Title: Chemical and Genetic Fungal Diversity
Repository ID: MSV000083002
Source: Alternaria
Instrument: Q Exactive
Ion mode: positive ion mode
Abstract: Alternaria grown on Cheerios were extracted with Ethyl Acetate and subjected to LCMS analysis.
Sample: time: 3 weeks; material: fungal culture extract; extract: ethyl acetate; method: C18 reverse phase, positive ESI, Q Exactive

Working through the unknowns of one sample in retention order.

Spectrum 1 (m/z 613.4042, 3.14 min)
**TALL [above 30% of base peak]** 116.107 [C6H14NO+]
**MEDIUM [5-30%]** 81.070 [C6H9+],84.081 [C5H10N+],123.117 [C9H15+],142.123 [C8H16NO+],216.123 [C10H18NO4+],298.201 [C16H28NO4+],613.404 [precursor]
**SHORT [below 5%]** 76.076,117.110,159.065,166.159,198.185,202.107,399.285
-> Best ion formula, uncertain: C32H57N2O9+.

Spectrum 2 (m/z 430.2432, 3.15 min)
**TALL [above 30% of base peak]** 216.123 [C10H18NO4+],430.243 [precursor]
**MEDIUM [5-30%]** 81.070 [C6H9+],84.081 [C5H10N+ tetrahydropyridinium (piperidine type)],102.091 [C5H12NO+],115.039 [C5H7O3+ from *C(=O)CCC(=O)OC],123.117 [C9H15+],159.065 [C7H11O4+ from *CCOC(=O)CCC(=O)OC],217.126
**SHORT [below 5%]** 99.044,164.056,176.092 [C7H14NO4+],220.119,242.138 [C12H20NO4+]
-> Likely COC(=O)CCC(=O)OCCN1C(C)(C)CC(OC(=O)CCC(=O)OC)CC1(C)C (C21H35NO8, [M+H]+).
Ranked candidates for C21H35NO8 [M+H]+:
COC(=O)CCC(=O)OCCN1C(C)(C)CC(OC(=O)CCC(=O)OC)CC1(C)C 0.78
other 0.22

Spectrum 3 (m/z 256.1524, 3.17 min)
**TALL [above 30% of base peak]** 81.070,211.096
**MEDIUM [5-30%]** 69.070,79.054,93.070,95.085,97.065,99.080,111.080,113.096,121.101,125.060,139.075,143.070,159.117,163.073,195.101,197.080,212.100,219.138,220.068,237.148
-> Low-mass fragments fit 143.070 C7H11O3+, 139.075 C8H11O2+, 125.060 C7H9O2+, 113.096 C7H13O+, 111.080 C7H11O+, 99.080 C6H11O+, 97.065 C6H9O+, 95.085 C7H11+, 93.070 C7H9+, 81.070 C6H9+, 79.054 C6H7+, 69.070 C5H9+.

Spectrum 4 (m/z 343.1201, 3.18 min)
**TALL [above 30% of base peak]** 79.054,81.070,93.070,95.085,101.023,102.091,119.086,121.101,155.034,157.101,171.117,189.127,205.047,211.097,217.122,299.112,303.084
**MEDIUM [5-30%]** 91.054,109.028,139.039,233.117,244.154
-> Low-mass fragments fit 171.117 C13H15+, 157.101 C12H13+, 155.034 C7H7O4+, 139.039 C7H7O3+, 119.086 C9H11+, 109.028 C6H5O2+, 102.091 C5H12NO+, 101.023 C4H5O3+, 95.085 C7H11+, 93.070 C7H9+, 91.054 C7H7+, 81.070 C6H9+, 79.054 C6H7+. Possible markers: 91.054 (benzyl or tropylium).

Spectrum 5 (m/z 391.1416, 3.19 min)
**TALL [above 30% of base peak]** 149.023 [C8H5O3+],217.122 [C14H17O2+],235.133 [C14H19O3+]
**MEDIUM [5-30%]** 57.070 [C4H9+],69.070 [C5H9+],71.086 [C5H11+],81.070 [C6H9+],93.070 [C7H9+],95.085 [C7H11+],121.065 [C8H9O+],129.070 [C10H9+],157.101 [C12H13+],167.034 [C8H7O4+],167.070 [C9H11O3+],171.117 [C13H15+],179.070 [C10H11O3+],189.127 [C13H17O+],211.096 [C11H15O4+],218.129 [C14H18O2+•],355.121 [C20H20ClN2O2+ loss of 2 H2O],373.131 [C20H22ClN2O3+ loss of H2O],391.143 [precursor]
-> Best ion formula, uncertain: C20H24ClN2O4+.

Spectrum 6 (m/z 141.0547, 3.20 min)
**TALL [above 30% of base peak]** 141.055 [precursor]
**MEDIUM [5-30%]** 81.070,85.065 [C5H9O+ loss of C2O2],95.049 [C6H7O+ loss of CH2O2],95.085,113.060 [C6H9O2+ loss of CO],123.044 [C7H7O2+ loss of H2O],123.080
**SHORT [below 5%]** 53.039 [C4H5+ loss of C3H4O3],55.055 [C4H7+ loss of C3H2O3],67.054 [C5H7+ loss of C2H2O3],69.034 [C4H5O+ loss of C3H4O2],69.070 [C5H9+ loss of C2O3],71.049 [C4H7O+ loss of C3H2O2],79.054 [C6H7+ loss of CH2O3],81.034 [C5H5O+ loss of C2H4O2],96.089,97.065 [C6H9O+ loss of CO2],99.044 [C5H7O2+ loss of C2H2O],99.080,113.096,116.966
-> Composition C7H9O3+; not identified further.

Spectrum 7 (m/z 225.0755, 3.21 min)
**TALL [above 30% of base peak]** 225.076 [precursor]
**MEDIUM [5-30%]** 137.060 [C8H9O2+ loss of C3H4O3],163.073,165.054 [C9H9O3+ loss of C2H4O2]
**SHORT [below 5%]** 95.049 [C6H7O+],97.065 [C6H9O+],105.033 [C7H5O+],109.065 [C7H9O+],123.044 [C7H7O2+],133.028 [C8H5O2+ loss of C3H8O3],139.039 [C7H7O3+ loss of C4H6O2],139.075 [C8H11O2+ loss of C3H2O3],147.044 [C9H7O2+ loss of C2H6O3],149.060 [C9H9O2+ loss of C2H4O3],151.075 [C9H11O2+ loss of C2H2O3],161.060 [C10H9O2+ loss of CH2O2 + H2O],169.086 [C9H13O3+ loss of C2O2],179.070 [C10H11O3+ loss of CH2O2],179.106,181.086 [C10H13O3+ loss of CO2],207.065 [C11H11O4+ loss of H2O],207.100
-> C11H13O5+; most likely C11H12O5 as [M+H]+. No structure assigned.

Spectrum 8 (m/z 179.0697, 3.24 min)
**TALL [above 30% of base peak]** 97.028 [C5H5O2+ loss of C5H6O],120.044,179.070 [precursor]
**MEDIUM [5-30%]** 68.997 [C3HO2+],81.070 [C6H9+ loss of C4H2O3],91.054 [C7H7+ loss of C3H4O3],93.070 [C7H9+ loss of C3H2O3],95.049 [C6H7O+ loss of C4H4O2],95.085 [C7H11+ loss of C3O3],105.070 [C8H9+ loss of C2H2O3],109.028 [C6H5O2+ loss of C4H6O],109.065 [C7H9O+ loss of C3H2O2],119.049 [C8H7O+ loss of C2H4O2],119.085,121.065 [C8H9O+ loss of C2H2O2],133.065 [C9H9O+ loss of CH2O2],133.101,137.060 [C8H9O2+ loss of C2H2O],138.055,151.075 [C9H11O2+ loss of CO],161.060 [C10H9O2+ loss of H2O],161.096
-> Composition C10H11O3+; not identified further.

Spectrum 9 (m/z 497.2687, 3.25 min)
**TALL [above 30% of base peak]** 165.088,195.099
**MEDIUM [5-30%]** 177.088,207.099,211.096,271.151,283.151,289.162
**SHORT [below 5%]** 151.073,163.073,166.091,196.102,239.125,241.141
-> No annotation.

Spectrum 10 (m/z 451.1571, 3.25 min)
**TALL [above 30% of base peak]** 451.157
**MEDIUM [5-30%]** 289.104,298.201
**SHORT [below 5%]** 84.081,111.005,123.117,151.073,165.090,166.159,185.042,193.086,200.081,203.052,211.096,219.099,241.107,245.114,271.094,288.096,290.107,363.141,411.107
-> Neutral losses: C6H10O5 to 289.104. Low-mass fragments fit 166.159 C11H20N+, 123.117 C9H15+, 84.081 C5H10N+.

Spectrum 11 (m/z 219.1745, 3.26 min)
**TALL [above 30% of base peak]** 145.101 [C11H13+ loss of C4H10O],152.057,159.117 [C12H15+ loss of C3H8O],164.056,201.164 [C15H21+ loss of H2O],219.174 [precursor]
**MEDIUM [5-30%]** 69.070 [C5H9+],81.070 [C6H9+],93.070 [C7H9+],95.085 [C7H11+],105.070 [C8H9+],107.085 [C8H11+],109.101 [C8H13+],117.070 [C9H9+],119.085 [C9H11+],131.085 [C10H11+ loss of C5H12O],133.101 [C10H13+ loss of C5H10O],161.132 [C12H17+ loss of C3H6O],163.075,173.132 [C13H17+ loss of C2H6O],191.070,201.127
-> Composition C15H23O+; not identified further.

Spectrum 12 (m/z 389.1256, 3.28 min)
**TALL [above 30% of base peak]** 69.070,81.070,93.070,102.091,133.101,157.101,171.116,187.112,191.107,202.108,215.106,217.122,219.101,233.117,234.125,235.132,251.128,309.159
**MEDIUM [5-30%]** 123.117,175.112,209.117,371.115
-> Ranked ion formulas (unconfirmed): C20H22ClN2O4+, score 0.64. If right, neutral C20H21ClN2O4, [M+H]+. If C20H22ClN2O4+: assigned ions: 371.115 C20H20ClN2O3+, 309.159 C19H21N2O2+, 251.128 C14H19O4+, 235.132 C14H19O3+, 233.117 C14H17O3+, 219.101 C13H15O3+, 217.122 C14H17O2+, 215.106 C14H15O2+, 209.117 C12H17O3+, 202.108 C9H16NO4+, 191.107 C12H15O2+, 187.112 C13H15O+, 175.112 C12H15O+, 171.116 C13H15+, 157.101 C12H13+, 133.101 C10H13+, 123.117 C9H15+, 102.091 C5H12NO+, 93.070 C7H9+, 81.070 C6H9+, 69.070 C5H9+. Neutral losses: H2O to 371.115.

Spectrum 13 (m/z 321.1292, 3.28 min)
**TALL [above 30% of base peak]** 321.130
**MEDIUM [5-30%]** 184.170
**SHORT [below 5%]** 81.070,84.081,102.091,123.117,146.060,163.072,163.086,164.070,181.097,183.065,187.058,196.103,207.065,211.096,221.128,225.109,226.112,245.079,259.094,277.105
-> Low-mass fragments fit 123.117 C9H15+, 102.091 C5H12NO+, 84.081 C5H10N+, 81.070 C6H9+. Possible markers: 84.081 (lysine or pipecolate immonium).

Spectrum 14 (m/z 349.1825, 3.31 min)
**TALL [above 30% of base peak]** 163.072 [C6H7N6+]
**MEDIUM [5-30%]** 177.088 [C7H9N6+],179.040,207.099,211.094 [C9H13N3O3+•],225.109,239.125 [C9H15N6O2+],255.120 [C9H15N6O3+ loss of C3H10O3]
**SHORT [below 5%]** 164.075,193.083,269.135 [C10H17N6O3+ loss of C2H8O3],273.131,287.146
-> [M+H]+ of C12H24N6O6; a weak lead is COCN(CO)c1nc(N(CO)CO)nc(N(COC)COC)n1 or something close to it. Class: Organonitrogen compounds.
Ranked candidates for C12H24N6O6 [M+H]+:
COCN(CO)c1nc(N(CO)COC)nc(N(CO)COC)n1 0.30
COCN(CO)c1nc(N(CO)CO)nc(N(COC)COC)n1 0.26
other 0.44

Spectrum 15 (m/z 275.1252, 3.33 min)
**TALL [above 30% of base peak]** 233.078 [C11H14NaO4+ loss of C3H6],275.125 [precursor]
**MEDIUM [5-30%]** 81.070 [C6H9+],139.112 [C9H15O+],161.132 [C12H17+],221.153,234.082
**SHORT [below 5%]** 93.070 [C7H9+],95.085 [C7H11+],107.085 [C8H11+],119.085 [C9H11+],121.101,123.117 [C9H15+],159.117 [C12H15+],163.072 [C8H12NaO2+],175.148,185.132,203.143,239.164,257.039,257.081,257.174
-> Best ion formula, uncertain: C14H20NaO4+.

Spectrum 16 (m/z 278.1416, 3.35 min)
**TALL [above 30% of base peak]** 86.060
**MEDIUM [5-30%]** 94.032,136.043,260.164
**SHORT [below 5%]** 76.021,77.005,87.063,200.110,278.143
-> Ranked ion formulas (unconfirmed): C12H24NO4S+, score 0.82. If right, neutral C12H23NO4S, [M+H]+. If C12H24NO4S+: assigned ions: 136.043 C4H10NO2S+, 94.032 C2H8NOS+, 86.060 C4H8NO+, 76.021 C2H6NS+.

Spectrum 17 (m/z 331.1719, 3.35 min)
**TALL [above 30% of base peak]** 163.072 [C6H7N6+],177.088 [C7H9N6+],207.099
**MEDIUM [5-30%]** 239.125 [C9H15N6O2+ loss of C3H8O3]
**SHORT [below 5%]** 164.077,225.109,255.120 [C9H15N6O3+ loss of C3H8O2]
-> Best ion formula, uncertain: C12H23N6O5+.
Ranked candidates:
COCN(COC)c1nc(NC=O)nc(N(COC)COC)n1 as [M+H]+ 0.08
COCN(CO)c1nc(N(CO)COC)nc(N(CO)COC)n1 as [M+H-H2O]+ 0.06
COCN(CO)c1nc(N(CO)CO)nc(N(COC)COC)n1 as [M+H-H2O]+ 0.03
other 0.83

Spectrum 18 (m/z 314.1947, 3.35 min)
**TALL [above 30% of base peak]** 177.088,207.099,209.117 [C12H17O3+],251.128 [C14H19O4+ loss of C2H9NO]
**MEDIUM [5-30%]** 83.049 [C5H7O+],139.039 [C7H7O3+],181.086 [C10H13O3+],210.120,252.131,273.109
**SHORT [below 5%]** 97.065 [C6H9O+],149.060,184.073,208.109,233.117,253.141,269.138,283.151
-> C16H28NO5+; most likely C16H24O5 as [M+NH4]+. No structure assigned.

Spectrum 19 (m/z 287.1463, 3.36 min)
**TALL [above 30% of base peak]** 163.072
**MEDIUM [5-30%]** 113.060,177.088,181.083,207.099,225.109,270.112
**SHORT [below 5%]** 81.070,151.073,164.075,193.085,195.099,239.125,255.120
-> No annotation.

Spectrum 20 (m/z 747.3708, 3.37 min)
**TALL [above 30% of base peak]** 261.107 [C9H14N6NaO2+],337.159
**MEDIUM [5-30%]** 323.143,338.161,385.180
**SHORT [below 5%]** 262.109
-> Best ion formula, uncertain: C26H52N12NaO12+.
Ranked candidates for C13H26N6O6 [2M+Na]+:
COCN(CO)c1nc(N(CO)COC)nc(N(COC)COC)n1 0.30
COCN(COC)c1nc(N(CO)CO)nc(N(COC)COC)n1 0.17
other 0.53

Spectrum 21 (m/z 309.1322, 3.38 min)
**TALL [above 30% of base peak]** 81.070,99.080,123.044,309.130
**MEDIUM [5-30%]** 95.085,123.080,123.117,141.091,167.034,169.049,193.049,195.029,286.086,291.121
**SHORT [below 5%]** 55.054,79.054,100.084,121.028,151.039,159.102,202.107,249.111
-> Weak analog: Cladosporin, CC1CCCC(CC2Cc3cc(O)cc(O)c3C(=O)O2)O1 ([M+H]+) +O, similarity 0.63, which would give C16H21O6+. Ranked ion formulas (unconfirmed): C16H21O6+, score 0.83. If right, neutral C16H20O6, [M+H]+. If C16H21O6+: peaks explained: 195.029 C9H7O5+, 193.049 C10H9O4+, 169.049 C8H9O4+, 167.034 C8H7O4+, 151.039 C8H7O3+, 141.091 C8H13O2+, 123.117 C9H15+, 123.080 C8H11O+, 123.044 C7H7O2+, 99.080 C6H11O+, 95.085 C7H11+, 81.070 C6H9+, 55.054 C4H7+.

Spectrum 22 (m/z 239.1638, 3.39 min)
**TALL [above 30% of base peak]** 81.070 [C6H9+],119.085 [C9H11+],121.101,145.101 [C11H13+ loss of C3H10O3],161.132 [C12H17+ loss of C2H6O3],163.072,177.089,185.132 [C14H17+ loss of 3 H2O],197.081,198.112,203.143 [C14H19O+ loss of 2 H2O],221.081,221.153 [C14H21O2+ loss of H2O],239.163 [precursor]
**MEDIUM [5-30%]** 79.054 [C6H7+],85.065 [C5H9O+],93.070 [C7H9+],105.070 [C8H9+],121.065 [C8H9O+],139.075 [C8H11O2+],159.117 [C12H15+ loss of C2H8O3],163.111 [C11H15O+ loss of C3H8O2]
-> Composition C14H23O3+; not identified further.
Ranked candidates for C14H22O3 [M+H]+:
CC1CC2OC(=O)CC2CC2(C)C(O)CCC12 0.14
rumphellolide I, CC1(C)CC2C3CCC(O)C(C)(O3)C(=O)CC21 0.10
CC(=O)C1=CC2C(CCC2(C)O)C(C)(O)CC1 0.05
Laevinol b, CC(=O)C1C(O)CCC2=CC(O)CC(C)C21C 0.04
other 0.67
